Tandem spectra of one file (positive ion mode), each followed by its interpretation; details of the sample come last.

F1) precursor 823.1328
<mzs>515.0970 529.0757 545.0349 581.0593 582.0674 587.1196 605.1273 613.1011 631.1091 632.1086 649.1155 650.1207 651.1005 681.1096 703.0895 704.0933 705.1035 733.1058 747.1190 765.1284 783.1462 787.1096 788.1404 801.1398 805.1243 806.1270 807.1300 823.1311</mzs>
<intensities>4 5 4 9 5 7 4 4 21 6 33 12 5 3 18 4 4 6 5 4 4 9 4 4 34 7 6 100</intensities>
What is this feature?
Best ion formula, uncertain: C36H32NaO21+. Estimated probability 0.55. Retention 3.4 min.
Annotated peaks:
  783.1462 C36H31O20+
  805.1243 C36H30NaO20+
  823.1311 precursor

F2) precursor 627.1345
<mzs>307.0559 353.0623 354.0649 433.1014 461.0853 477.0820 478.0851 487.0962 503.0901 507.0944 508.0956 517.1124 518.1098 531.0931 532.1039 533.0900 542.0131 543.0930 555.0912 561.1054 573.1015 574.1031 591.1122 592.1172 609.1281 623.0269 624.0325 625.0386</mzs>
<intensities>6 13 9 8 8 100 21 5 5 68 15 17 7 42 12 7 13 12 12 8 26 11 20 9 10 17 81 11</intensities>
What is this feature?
Mass differences fit 2 H2O to 591.1122, 3 H2O to 573.1015. Retention 3.4 min.

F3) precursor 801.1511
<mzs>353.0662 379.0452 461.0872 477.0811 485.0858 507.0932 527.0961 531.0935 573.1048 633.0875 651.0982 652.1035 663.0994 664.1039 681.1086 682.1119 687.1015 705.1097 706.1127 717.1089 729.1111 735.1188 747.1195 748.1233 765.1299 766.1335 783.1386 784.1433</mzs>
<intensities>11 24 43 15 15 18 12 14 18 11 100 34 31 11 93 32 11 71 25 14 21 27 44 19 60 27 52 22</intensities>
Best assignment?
Mass differences fit H2O to 783.1386, 2 H2O to 765.1299, 3 H2O to 747.1195. Retention 3.4 min.

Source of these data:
Organism: Ceratotherium simum simum
MS platform: maXis
Preparation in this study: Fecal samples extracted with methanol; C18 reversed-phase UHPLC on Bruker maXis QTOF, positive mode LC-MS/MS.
Sample: material: feces; method: C18 UHPLC, Bruker maXis QTOF, positive mode; extract: methanol
Title: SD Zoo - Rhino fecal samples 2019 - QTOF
